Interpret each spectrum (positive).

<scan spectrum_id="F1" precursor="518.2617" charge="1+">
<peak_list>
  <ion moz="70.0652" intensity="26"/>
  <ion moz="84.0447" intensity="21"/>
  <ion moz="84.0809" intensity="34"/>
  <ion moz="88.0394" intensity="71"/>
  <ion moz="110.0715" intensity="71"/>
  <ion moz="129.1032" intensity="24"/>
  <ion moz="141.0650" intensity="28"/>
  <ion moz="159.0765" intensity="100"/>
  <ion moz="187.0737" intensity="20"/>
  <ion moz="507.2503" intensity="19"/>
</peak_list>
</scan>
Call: By mass alone: 159.0765 C6H11N2O3+, 110.0715 C5H8N3+, 88.0394 C3H6NO2+, 84.0809 C5H10N+, 84.0447 C4H6NO+, 70.0652 C4H8N+. The spectrum may be mixed. tR 6.3 min. Energy setting: 32.

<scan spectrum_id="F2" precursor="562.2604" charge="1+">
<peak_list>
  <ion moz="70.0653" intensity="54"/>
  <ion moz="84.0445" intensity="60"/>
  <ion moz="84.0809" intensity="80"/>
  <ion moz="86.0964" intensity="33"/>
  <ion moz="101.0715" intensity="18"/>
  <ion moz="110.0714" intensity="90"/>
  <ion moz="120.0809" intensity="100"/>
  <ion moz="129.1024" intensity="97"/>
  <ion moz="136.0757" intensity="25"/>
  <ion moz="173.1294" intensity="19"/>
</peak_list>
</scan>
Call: Ranked ion formulas (unconfirmed): C24H40N3O12+ 0.76. If right, neutral C24H39N3O12, [M+H]+. Under C24H40N3O12+: peaks explained: 173.1294 C8H17N2O2+, 136.0757 C8H10NO+, 129.1024 C6H13N2O+, 120.0809 C8H10N+, 110.0714 C5H8N3+, 101.0715 C4H9N2O+, 86.0964 C5H12N+, 84.0809 C5H10N+, 84.0445 C4H6NO+, 70.0653 C4H8N+. tR 6.2 min. Energy setting: 32.

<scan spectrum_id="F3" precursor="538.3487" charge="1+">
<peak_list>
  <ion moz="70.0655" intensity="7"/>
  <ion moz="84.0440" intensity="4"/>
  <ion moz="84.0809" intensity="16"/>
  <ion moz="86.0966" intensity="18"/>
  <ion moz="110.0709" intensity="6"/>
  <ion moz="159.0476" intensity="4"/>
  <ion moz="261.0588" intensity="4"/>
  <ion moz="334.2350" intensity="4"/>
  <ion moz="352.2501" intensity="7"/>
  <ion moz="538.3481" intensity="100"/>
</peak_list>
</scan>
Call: By mass alone: 110.0709 C5H8N3+, 86.0966 C5H12N+, 84.0809 C5H10N+, 84.0440 C4H6NO+, 70.0655 C4H8N+. tR 6.2 min. Energy setting: 32.

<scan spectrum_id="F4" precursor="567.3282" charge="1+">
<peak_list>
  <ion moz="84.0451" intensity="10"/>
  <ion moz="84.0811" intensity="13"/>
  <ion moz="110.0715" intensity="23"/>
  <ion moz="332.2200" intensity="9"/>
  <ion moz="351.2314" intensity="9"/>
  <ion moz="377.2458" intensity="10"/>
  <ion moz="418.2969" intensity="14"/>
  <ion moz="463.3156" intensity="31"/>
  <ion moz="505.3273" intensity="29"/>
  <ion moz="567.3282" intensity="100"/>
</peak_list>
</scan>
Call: By mass alone: 110.0715 C5H8N3+, 84.0811 C5H10N+. tR 6.3 min. Energy setting: 32.

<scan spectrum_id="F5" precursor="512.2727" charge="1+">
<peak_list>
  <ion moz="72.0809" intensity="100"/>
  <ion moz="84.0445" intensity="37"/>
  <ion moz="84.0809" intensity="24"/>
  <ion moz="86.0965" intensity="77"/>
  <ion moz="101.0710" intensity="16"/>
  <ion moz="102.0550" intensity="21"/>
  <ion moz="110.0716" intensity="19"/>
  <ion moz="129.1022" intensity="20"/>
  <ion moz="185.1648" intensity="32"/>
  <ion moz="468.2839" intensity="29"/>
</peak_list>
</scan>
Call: Ion formula probably C23H38N5O8+. Another ion of the same compound would help confirm this. The spectrum may be mixed. tR 6.2 min. Energy setting: 32.
Peaks:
- 185.1648 C10H21N2O+
- 129.1022 C6H13N2O+
- 110.0716 C5H8N3+
- 102.0550 C4H8NO2+
- 101.0710 C4H9N2O+
- 86.0965 C5H12N+
- 84.0809 C5H10N+
- 84.0445 C4H6NO+
- 72.0809 C4H10N+

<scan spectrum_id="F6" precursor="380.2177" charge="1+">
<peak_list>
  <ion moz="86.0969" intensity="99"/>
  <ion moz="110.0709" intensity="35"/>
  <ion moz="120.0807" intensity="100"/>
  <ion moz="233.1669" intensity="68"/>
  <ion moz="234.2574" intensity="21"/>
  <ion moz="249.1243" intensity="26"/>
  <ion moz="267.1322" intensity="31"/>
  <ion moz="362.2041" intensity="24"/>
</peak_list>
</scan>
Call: By mass alone: 120.0807 C8H10N+, 110.0709 C5H8N3+, 86.0969 C5H12N+. tR 6.4 min. Energy setting: 32.

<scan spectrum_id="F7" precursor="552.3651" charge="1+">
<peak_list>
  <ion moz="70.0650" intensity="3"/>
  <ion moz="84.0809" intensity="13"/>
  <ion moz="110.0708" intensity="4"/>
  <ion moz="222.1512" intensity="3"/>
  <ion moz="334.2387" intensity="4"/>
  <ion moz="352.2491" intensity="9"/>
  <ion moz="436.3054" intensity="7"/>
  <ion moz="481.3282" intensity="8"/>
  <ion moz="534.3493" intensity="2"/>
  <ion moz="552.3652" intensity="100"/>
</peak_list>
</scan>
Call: Ranked ion formulas (unconfirmed): C29H50N3O7+ 0.18. By mass alone: 110.0708 C5H8N3+, 84.0809 C5H10N+, 70.0650 C4H8N+. tR 6.3 min. Energy setting: 32.

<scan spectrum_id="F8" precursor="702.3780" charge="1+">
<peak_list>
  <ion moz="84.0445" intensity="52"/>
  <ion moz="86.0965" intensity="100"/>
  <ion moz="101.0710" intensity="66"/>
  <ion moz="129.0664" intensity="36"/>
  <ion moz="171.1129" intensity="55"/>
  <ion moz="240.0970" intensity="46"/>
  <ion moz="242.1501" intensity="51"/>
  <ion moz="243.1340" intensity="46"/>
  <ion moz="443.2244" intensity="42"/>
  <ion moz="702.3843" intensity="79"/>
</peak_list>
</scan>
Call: Ranked ion formulas (unconfirmed): C38H49FN7O5+ 0.50; C35H50F2N7O6+ 0.50. By mass alone: 171.1129 C8H15N2O2+, 129.0664 C5H9N2O2+, 101.0710 C4H9N2O+, 86.0965 C5H12N+, 84.0445 C4H6NO+. tR 6.3 min. Energy setting: 32.

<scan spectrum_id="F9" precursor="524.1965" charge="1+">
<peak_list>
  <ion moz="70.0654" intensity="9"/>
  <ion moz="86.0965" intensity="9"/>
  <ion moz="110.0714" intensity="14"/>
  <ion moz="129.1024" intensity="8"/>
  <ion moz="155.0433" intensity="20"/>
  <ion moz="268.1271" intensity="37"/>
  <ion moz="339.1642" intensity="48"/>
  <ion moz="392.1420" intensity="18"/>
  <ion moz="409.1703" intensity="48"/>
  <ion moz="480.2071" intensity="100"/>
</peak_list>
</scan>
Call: C20H31N5NaO10+; most likely C20H31N5O10 as [M+Na]+. No structure assigned. Another ion of the same compound would help confirm this. tR 6.2 min. Energy setting: 32.
Peaks:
- 480.2071 C19H31N5NaO8+ loss of CO2
- 409.1703 C16H26N4NaO7+ loss of C4H5NO3
- 268.1271 C10H19N3NaO4+
- 155.0433 C4H8N2NaO3+
- 129.1024 C6H13N2O+
- 110.0714 C5H8N3+
- 86.0965 C5H12N+
- 70.0654 C4H8N+

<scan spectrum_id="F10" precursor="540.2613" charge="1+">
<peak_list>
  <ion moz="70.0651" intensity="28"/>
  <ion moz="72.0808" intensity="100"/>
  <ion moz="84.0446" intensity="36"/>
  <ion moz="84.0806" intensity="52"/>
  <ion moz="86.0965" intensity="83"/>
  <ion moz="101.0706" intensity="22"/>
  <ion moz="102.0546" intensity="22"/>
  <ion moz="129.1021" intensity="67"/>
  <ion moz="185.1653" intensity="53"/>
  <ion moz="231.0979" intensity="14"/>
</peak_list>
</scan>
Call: By mass alone: 129.1021 C6H13N2O+, 102.0546 C4H8NO2+, 101.0706 C4H9N2O+, 86.0965 C5H12N+, 84.0806 C5H10N+, 84.0446 C4H6NO+, 72.0808 C4H10N+, 70.0651 C4H8N+. The spectrum may be mixed. tR 6.2 min. Energy setting: 32.

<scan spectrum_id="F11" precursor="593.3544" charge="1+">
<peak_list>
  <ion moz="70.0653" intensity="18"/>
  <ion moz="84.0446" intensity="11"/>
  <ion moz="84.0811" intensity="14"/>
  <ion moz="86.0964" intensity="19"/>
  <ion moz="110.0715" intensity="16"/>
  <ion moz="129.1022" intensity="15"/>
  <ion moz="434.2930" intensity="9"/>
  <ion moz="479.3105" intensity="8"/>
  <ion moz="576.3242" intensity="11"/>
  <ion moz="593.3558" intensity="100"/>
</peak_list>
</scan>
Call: By mass alone: 129.1022 C6H13N2O+, 110.0715 C5H8N3+, 86.0964 C5H12N+, 84.0811 C5H10N+, 84.0446 C4H6NO+, 70.0653 C4H8N+. The spectrum may be mixed. tR 6.3 min. Energy setting: 32.

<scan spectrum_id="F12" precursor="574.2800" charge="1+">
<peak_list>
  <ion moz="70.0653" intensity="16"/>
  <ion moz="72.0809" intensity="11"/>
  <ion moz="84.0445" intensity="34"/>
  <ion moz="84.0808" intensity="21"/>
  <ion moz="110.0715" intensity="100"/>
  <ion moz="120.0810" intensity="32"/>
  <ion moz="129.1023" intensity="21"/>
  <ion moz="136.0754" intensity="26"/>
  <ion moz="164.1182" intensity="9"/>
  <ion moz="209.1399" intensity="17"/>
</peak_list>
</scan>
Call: By mass alone: 164.1182 C9H14N3+, 136.0754 C8H10NO+, 129.1023 C6H13N2O+, 120.0810 C8H10N+, 110.0715 C5H8N3+, 84.0808 C5H10N+, 84.0445 C4H6NO+, 72.0809 C4H10N+, 70.0653 C4H8N+. The spectrum may be mixed. tR 6.2 min. Energy setting: 32.

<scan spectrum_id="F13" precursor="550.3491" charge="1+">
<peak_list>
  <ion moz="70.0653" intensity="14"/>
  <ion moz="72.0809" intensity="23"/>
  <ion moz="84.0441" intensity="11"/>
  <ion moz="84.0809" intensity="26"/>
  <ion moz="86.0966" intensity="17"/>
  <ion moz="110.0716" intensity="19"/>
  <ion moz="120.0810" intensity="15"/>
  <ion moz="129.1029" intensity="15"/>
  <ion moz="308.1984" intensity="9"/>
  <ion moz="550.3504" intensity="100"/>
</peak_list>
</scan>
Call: Ranked ion formulas (unconfirmed): C29H48N3O7+ 0.56. If right, neutral C29H47N3O7, [M+H]+. Under C29H48N3O7+: peaks explained: 129.1029 C6H13N2O+, 120.0810 C8H10N+, 110.0716 C5H8N3+, 86.0966 C5H12N+, 84.0809 C5H10N+, 84.0441 C4H6NO+, 72.0809 C4H10N+, 70.0653 C4H8N+. tR 6.1 min. Energy setting: 32.

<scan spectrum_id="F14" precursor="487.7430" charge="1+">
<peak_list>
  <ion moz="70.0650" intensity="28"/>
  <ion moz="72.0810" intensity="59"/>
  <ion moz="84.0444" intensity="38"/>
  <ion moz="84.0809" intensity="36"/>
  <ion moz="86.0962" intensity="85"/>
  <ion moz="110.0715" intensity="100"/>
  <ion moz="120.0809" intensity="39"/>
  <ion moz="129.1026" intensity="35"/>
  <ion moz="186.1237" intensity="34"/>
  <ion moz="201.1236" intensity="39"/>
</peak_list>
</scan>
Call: By mass alone: 129.1026 C6H13N2O+, 120.0809 C8H10N+, 110.0715 C5H8N3+, 86.0962 C5H12N+, 84.0809 C5H10N+, 84.0444 C4H6NO+, 72.0810 C4H10N+, 70.0650 C4H8N+. tR 6.3 min. Energy setting: 32.

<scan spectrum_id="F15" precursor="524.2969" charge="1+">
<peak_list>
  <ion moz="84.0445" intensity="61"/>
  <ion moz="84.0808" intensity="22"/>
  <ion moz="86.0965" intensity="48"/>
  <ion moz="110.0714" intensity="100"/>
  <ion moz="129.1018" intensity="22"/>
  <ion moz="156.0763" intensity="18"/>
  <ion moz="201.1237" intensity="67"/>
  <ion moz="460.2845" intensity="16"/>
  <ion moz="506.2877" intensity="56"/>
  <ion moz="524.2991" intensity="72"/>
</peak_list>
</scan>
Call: Ion formula probably C26H42N3O8+. Another ion of the same compound would help confirm this. tR 6.4 min. Energy setting: 32.
Peaks:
- 524.2991 C26H42N3O8+ precursor
- 506.2877 C26H40N3O7+ loss of H2O
- 201.1237 C9H17N2O3+
- 156.0763 C6H10N3O2+
- 129.1018 C6H13N2O+
- 110.0714 C5H8N3+
- 86.0965 C5H12N+
- 84.0808 C5H10N+
- 84.0445 C4H6NO+

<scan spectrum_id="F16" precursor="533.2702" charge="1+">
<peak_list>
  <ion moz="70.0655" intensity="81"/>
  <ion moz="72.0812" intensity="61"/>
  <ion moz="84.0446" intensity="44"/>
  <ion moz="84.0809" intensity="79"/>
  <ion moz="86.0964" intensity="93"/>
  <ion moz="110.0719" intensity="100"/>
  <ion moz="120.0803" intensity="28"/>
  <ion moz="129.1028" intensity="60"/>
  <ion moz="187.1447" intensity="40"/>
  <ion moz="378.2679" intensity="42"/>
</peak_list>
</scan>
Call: By mass alone: 129.1028 C6H13N2O+, 120.0803 C8H10N+, 86.0964 C5H12N+, 84.0809 C5H10N+, 84.0446 C4H6NO+, 72.0812 C4H10N+, 70.0655 C4H8N+. The spectrum may be mixed. tR 6.2 min. Energy setting: 32.

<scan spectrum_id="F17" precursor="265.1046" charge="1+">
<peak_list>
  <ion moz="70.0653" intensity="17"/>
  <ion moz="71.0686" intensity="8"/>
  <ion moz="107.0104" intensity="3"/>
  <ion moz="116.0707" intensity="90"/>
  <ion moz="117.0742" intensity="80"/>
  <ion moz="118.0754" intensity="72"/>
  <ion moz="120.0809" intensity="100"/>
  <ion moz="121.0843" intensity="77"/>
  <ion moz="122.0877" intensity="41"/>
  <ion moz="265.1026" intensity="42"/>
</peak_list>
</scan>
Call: By mass alone: 120.0809 C8H10N+, 116.0707 C5H10NO2+, 70.0653 C4H8N+. The spectrum may be mixed. tR 6.1 min. Energy setting: 32.

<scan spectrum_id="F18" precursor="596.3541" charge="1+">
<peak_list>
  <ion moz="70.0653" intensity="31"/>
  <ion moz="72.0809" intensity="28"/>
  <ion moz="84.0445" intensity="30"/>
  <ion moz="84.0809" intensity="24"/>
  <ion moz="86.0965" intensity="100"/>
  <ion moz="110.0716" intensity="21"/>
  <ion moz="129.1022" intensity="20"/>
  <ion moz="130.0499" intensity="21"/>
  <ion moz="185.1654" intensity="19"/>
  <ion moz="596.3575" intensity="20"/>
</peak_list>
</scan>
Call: Ranked ion formulas (unconfirmed): C30H50N3O9+ 0.86. If right, neutral C30H49N3O9, [M+H]+. Under C30H50N3O9+: fragment formulas: 185.1654 C10H21N2O+, 130.0499 C5H8NO3+, 129.1022 C6H13N2O+, 110.0716 C5H8N3+, 86.0965 C5H12N+, 84.0809 C5H10N+, 84.0445 C4H6NO+, 72.0809 C4H10N+, 70.0653 C4H8N+. The spectrum may be mixed. tR 6.3 min. Energy setting: 32.

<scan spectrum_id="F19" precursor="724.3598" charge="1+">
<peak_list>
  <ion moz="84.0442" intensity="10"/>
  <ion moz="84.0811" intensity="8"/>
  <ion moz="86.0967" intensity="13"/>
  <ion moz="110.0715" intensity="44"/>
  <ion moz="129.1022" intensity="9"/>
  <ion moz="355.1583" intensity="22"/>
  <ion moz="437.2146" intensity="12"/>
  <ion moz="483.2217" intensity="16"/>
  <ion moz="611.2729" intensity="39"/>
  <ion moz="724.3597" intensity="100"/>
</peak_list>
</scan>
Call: C29H51N9NaO11+; most likely C29H51N9O11 as [M+Na]+. No structure assigned. tR 6.3 min. Energy setting: 32.
Peaks:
- 724.3597 C29H51N9NaO11+ precursor
- 129.1022 C6H13N2O+
- 110.0715 C5H8N3+
- 86.0967 C5H12N+
- 84.0811 C5H10N+
- 84.0442 C4H6NO+

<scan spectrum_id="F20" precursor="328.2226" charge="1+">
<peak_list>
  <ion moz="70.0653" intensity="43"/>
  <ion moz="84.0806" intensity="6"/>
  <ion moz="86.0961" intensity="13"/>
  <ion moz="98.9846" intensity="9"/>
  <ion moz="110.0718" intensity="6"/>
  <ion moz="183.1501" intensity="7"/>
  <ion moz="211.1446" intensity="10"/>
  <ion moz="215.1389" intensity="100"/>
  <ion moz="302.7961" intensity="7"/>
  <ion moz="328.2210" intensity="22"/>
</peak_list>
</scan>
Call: Tentatively CCC(C)C(NC(=O)C1CCCN1C(=O)C(N)C(C)C)C(=O)O or a related isomer (C16H29N3O4, [M+H]+). tR 6.3 min. Energy setting: 32.
Ranked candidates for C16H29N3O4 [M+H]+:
- Ile-Pro-Val, CCC(C)C(N)C(=O)N1CCCC1C(=O)NC(C(=O)O)C(C)C: 0.28
- Leu-Pro-Val, CC(C)CC(N)C(=O)N1CCCC1C(=O)NC(C(=O)O)C(C)C: 0.10
- CCC(C)C(NC(=O)C1CCCN1C(=O)C(N)C(C)C)C(=O)O: 0.03
- something else: 0.59
Peaks:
- 328.2210 C16H30N3O4+ precursor
- 215.1389 C10H19N2O3+ loss of C6H11NO
- 211.1446 C11H19N2O2+ loss of C5H11NO2
- 183.1501 C10H19N2O+ loss of C6H11NO3
- 110.0718 C5H8N3+
- 86.0961 C5H12N+
- 84.0806 C5H10N+
- 70.0653 C4H8N+

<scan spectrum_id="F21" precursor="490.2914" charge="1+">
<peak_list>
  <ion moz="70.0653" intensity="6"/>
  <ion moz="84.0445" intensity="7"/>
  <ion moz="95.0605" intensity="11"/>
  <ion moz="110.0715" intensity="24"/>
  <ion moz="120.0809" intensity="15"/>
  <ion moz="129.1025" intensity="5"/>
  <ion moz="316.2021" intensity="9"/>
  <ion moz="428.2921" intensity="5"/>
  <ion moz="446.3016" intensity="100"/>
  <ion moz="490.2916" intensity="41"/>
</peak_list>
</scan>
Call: Ion formula probably C26H40N3O6+. The spectrum may be mixed. tR 6.2 min. Energy setting: 32.
Peaks:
- 490.2916 C26H40N3O6+ precursor
- 446.3016 C25H40N3O4+ loss of CO2
- 428.2921 C25H38N3O3+ loss of CH2O3
- 316.2021 C18H26N3O2+ loss of C8H14O4
- 129.1025 C6H13N2O+
- 120.0809 C8H10N+
- 110.0715 C5H8N3+
- 95.0605 C5H7N2+
- 84.0445 C4H6NO+
- 70.0653 C4H8N+

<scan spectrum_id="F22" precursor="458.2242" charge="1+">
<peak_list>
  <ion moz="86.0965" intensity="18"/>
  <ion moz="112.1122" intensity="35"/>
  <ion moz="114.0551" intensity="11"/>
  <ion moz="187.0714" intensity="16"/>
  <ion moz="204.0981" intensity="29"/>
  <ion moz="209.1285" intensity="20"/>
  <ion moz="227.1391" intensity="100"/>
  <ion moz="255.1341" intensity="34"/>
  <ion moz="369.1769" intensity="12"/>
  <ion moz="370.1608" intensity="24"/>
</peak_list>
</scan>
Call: C19H32N5O8+; most likely C19H31N5O8 as [M+H]+. No structure assigned. tR 6.2 min. Energy setting: 32.
Peaks:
- 370.1608 C16H24N3O7+ loss of C3H8N2O
- 369.1769 C16H25N4O6+ loss of C3H7NO2
- 255.1341 C12H19N2O4+
- 227.1391 C11H19N2O3+
- 209.1285 C11H17N2O2+
- 204.0981 C7H14N3O4+
- 187.0714 C7H11N2O4+
- 114.0551 C5H8NO2+
- 112.1122 C7H14N+
- 86.0965 C5H12N+

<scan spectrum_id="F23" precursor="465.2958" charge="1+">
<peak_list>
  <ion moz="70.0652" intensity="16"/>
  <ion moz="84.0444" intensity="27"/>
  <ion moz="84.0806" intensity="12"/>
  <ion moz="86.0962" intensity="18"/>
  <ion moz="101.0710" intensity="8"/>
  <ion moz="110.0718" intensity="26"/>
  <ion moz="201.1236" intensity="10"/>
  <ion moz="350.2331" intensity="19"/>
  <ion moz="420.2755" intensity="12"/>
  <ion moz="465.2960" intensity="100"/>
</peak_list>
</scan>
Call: Neutral losses: CH3NO to 420.2755. By mass alone: 110.0718 C5H8N3+, 101.0710 C4H9N2O+, 86.0962 C5H12N+, 84.0806 C5H10N+, 84.0444 C4H6NO+, 70.0652 C4H8N+. tR 6.4 min. Energy setting: 32.

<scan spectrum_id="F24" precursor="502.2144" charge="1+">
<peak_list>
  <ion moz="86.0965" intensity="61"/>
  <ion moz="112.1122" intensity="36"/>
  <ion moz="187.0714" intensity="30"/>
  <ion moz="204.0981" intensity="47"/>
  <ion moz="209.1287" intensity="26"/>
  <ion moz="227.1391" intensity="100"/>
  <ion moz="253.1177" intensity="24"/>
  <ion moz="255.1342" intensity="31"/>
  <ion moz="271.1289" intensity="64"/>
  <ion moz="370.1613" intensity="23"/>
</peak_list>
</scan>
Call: C20H32N5O10+; most likely C20H31N5O10 as [M+H]+. No structure assigned. tR 6.2 min. Energy setting: 32.
Peaks:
- 370.1613 C16H24N3O7+ loss of C4H8N2O3
- 271.1289 C12H19N2O5+
- 255.1342 C12H19N2O4+
- 253.1177 C12H17N2O4+
- 227.1391 C11H19N2O3+
- 209.1287 C11H17N2O2+
- 204.0981 C7H14N3O4+
- 187.0714 C7H11N2O4+
- 112.1122 C7H14N+
- 86.0965 C5H12N+

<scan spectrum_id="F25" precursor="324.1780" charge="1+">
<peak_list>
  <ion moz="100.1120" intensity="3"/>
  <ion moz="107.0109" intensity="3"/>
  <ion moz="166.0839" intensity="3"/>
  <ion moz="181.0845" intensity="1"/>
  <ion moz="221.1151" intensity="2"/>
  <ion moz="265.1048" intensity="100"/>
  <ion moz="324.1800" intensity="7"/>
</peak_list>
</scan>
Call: Likely the lipid CAR 8:1;O (C15H27NO5, [M+Na]+). tR 6.1 min. Energy setting: 32.
Peaks:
- 324.1800 C15H27NNaO5+ precursor
- 265.1048 C12H18NaO5+ loss of C3H9N

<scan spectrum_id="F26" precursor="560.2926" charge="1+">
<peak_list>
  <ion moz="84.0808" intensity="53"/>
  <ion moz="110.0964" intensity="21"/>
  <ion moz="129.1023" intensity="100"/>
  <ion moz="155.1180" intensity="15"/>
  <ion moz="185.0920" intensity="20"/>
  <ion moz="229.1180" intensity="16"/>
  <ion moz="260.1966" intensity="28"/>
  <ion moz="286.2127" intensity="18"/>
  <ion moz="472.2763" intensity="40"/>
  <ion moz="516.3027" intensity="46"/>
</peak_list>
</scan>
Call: C24H42N5O10+; most likely C24H41N5O10 as [M+H]+. No structure assigned. This scan alone may not settle the call. tR 6.2 min. Energy setting: 32.
Peaks:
- 516.3027 C23H42N5O8+ loss of CO2
- 472.2763 C21H38N5O7+ loss of C3H4O3
- 286.2127 C14H28N3O3+
- 260.1966 C12H26N3O3+
- 229.1180 C10H17N2O4+
- 185.0920 C8H13N2O3+
- 155.1180 C8H15N2O+
- 129.1023 C6H13N2O+
- 110.0964 C7H12N+
- 84.0808 C5H10N+

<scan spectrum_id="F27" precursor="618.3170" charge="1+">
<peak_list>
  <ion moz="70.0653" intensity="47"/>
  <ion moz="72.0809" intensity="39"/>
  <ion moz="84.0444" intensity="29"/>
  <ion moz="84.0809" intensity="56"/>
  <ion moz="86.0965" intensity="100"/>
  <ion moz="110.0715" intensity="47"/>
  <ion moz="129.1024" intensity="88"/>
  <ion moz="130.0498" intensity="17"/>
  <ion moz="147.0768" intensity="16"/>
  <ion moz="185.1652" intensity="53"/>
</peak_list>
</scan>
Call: Ranked ion formulas (unconfirmed): C35H44N3O7+ 0.20. By mass alone: 147.0768 C5H11N2O3+, 130.0498 C5H8NO3+, 129.1024 C6H13N2O+, 110.0715 C5H8N3+, 86.0965 C5H12N+, 84.0809 C5H10N+, 84.0444 C4H6NO+, 72.0809 C4H10N+, 70.0653 C4H8N+. The spectrum may be mixed. tR 6.1 min. Energy setting: 32.

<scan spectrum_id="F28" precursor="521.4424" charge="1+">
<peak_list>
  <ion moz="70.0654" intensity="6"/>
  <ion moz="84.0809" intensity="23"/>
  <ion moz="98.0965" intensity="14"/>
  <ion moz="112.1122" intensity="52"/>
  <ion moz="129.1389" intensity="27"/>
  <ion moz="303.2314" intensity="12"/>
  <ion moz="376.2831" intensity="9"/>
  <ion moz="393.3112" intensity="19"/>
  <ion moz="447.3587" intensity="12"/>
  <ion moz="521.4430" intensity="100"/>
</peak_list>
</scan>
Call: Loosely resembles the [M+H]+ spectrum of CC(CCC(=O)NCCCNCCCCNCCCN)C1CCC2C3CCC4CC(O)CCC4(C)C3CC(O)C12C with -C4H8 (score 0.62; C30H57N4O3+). Ranked ion formulas (unconfirmed): C30H57N4O3+ 0.89. If right, neutral C30H56N4O3, [M+H]+. Under C30H57N4O3+: assigned ions: 447.3587 C27H47N2O3+, 393.3112 C23H41N2O3+, 303.2314 C20H31O2+, 129.1389 C7H17N2+, 112.1122 C7H14N+, 98.0965 C6H12N+, 84.0809 C5H10N+, 70.0654 C4H8N+. tR 6.3 min. Energy setting: 32.

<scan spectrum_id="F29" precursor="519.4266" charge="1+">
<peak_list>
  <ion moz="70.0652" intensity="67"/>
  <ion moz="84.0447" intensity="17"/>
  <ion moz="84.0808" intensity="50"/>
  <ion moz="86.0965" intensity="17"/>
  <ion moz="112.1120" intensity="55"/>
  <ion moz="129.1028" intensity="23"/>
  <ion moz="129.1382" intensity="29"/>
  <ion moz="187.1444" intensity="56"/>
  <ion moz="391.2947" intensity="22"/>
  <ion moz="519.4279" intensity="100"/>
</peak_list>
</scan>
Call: Ranked ion formulas (unconfirmed): C30H55N4O3+ 0.91. If right, neutral C30H54N4O3, [M+H]+. Under C30H55N4O3+: fragment formulas: 391.2947 C23H39N2O3+, 187.1444 C9H19N2O2+, 129.1382 C7H17N2+, 129.1028 C6H13N2O+, 112.1120 C7H14N+, 86.0965 C5H12N+, 84.0808 C5H10N+, 84.0447 C4H6NO+, 70.0652 C4H8N+. The spectrum may be mixed. tR 6.2 min. Energy setting: 32.

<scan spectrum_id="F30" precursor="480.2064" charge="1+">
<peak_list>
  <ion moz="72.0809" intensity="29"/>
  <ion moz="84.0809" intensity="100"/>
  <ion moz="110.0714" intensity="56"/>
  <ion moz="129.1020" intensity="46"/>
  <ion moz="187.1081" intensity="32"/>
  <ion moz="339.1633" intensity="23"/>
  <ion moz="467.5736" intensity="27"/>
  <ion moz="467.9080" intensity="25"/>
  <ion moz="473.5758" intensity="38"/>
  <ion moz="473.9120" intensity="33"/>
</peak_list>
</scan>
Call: C19H31N5NaO8+; most likely C19H31N5O8 as [M+Na]+. No structure assigned. Another ion of the same compound would help confirm this. The spectrum may be mixed. tR 6.2 min. Energy setting: 32.
Peaks:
- 339.1633 C13H24N4NaO5+ loss of C6H7NO3
- 187.1081 C8H15N2O3+
- 129.1020 C6H13N2O+
- 110.0714 C5H8N3+
- 84.0809 C5H10N+
- 72.0809 C4H10N+

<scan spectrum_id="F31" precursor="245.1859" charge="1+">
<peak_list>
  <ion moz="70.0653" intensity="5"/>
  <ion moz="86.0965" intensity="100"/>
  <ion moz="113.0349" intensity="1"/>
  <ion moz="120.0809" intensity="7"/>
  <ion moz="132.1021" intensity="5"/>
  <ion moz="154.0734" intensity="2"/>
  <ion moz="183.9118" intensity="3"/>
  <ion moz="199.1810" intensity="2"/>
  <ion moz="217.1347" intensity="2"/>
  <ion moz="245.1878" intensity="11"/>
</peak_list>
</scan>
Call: Tentatively H-Leu-Ile-OH, CCC(C)C(NC(=O)C(N)CC(C)C)C(=O)O or a related isomer (C12H24N2O3, [M+H]+). Class: Carboxylic acids and derivatives. tR 6.4 min. Energy setting: 32.
Ranked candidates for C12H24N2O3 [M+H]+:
- Isoleucylisoleucine, CCC(C)C(N)C(=O)NC(C(=O)O)C(C)CC: 0.06
- Leucylleucine, CC(C)CC(N)C(=O)NC(CC(C)C)C(=O)O: 0.05
- H-Leu-Ile-OH, CCC(C)C(NC(=O)C(N)CC(C)C)C(=O)O: 0.05
- H-Ile-Leu-OH, CCC(C)C(N)C(=O)NC(CC(C)C)C(=O)O: 0.04
- something else: 0.80
Peaks:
- 245.1878 C12H25N2O3+ precursor
- 132.1021 C6H14NO2+ loss of C6H11NO
- 120.0809 C8H10N+ loss of C4H15NO3
- 86.0965 C5H12N+ loss of C7H13NO3
- 70.0653 C4H8N+ loss of C8H17NO3

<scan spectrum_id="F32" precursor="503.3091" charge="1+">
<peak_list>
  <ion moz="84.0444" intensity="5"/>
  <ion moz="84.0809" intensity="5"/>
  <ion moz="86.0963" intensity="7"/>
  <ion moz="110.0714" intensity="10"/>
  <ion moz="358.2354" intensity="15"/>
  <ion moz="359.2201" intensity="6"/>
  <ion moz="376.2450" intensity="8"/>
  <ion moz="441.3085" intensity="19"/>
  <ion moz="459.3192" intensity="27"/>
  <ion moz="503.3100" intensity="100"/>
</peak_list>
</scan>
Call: Ion formula probably C26H44N2NaO6+. Another ion of the same compound would help confirm this. tR 6.4 min. Energy setting: 32.
Peaks:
- 503.3100 C26H44N2NaO6+ precursor
- 459.3192 C25H44N2NaO4+ loss of CO2
- 441.3085 C25H42N2NaO3+ loss of CH2O3
- 376.2450 C20H35NNaO4+ loss of C6H9NO2
- 359.2201 C20H32NaO4+ loss of C6H12N2O2
- 358.2354 C20H33NNaO3+ loss of C6H11NO3
- 86.0963 C5H12N+
- 84.0809 C5H10N+
- 84.0444 C4H6NO+

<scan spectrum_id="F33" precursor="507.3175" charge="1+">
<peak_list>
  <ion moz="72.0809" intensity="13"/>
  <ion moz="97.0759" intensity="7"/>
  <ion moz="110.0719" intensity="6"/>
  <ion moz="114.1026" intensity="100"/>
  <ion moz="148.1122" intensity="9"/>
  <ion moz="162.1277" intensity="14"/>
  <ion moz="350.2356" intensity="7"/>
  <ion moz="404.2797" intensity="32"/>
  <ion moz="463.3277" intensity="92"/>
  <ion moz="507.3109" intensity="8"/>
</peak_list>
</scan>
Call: Ion formula probably C26H43N4O6+. Another ion of the same compound would help confirm this. tR 6.3 min. Energy setting: 32.
Peaks:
- 463.3277 C25H43N4O4+ loss of CO2
- 404.2797 C24H38NO4+ loss of C2H5N3O2
- 162.1277 C11H16N+
- 148.1122 C10H14N+
- 114.1026 C5H12N3+
- 110.0719 C5H8N3+
- 97.0759 C5H9N2+
- 72.0809 C4H10N+

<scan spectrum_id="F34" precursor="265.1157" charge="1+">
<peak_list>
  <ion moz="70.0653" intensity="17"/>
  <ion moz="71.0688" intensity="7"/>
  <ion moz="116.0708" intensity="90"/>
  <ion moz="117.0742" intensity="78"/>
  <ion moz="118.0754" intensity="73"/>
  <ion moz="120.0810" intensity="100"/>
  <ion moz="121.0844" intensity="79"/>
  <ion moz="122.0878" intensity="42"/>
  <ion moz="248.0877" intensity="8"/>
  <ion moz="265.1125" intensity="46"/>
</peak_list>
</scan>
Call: Ion formula probably C11H18N2NaO4+. The spectrum may be mixed. tR 6.2 min. Energy setting: 32.
Peaks:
- 120.0810 C8H10N+ loss of C3H8NNaO4
- 116.0708 C5H10NO2+ loss of C6H8NNaO2
- 70.0653 C4H8N+ loss of C7H10NNaO4

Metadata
Sample origin: Homo sapiens
Acquired on: Thermo Q Exactive HF-X Orbitrap
Sample: material: seminal plasma; birth outcome: Not-live birth; clinical group: normal semen quality; chromatography: Reversed phase; Acquity UPLC HSS T3 C18 (100 x 2.1mm, 1.8um); seminal quality: NSQ
Study: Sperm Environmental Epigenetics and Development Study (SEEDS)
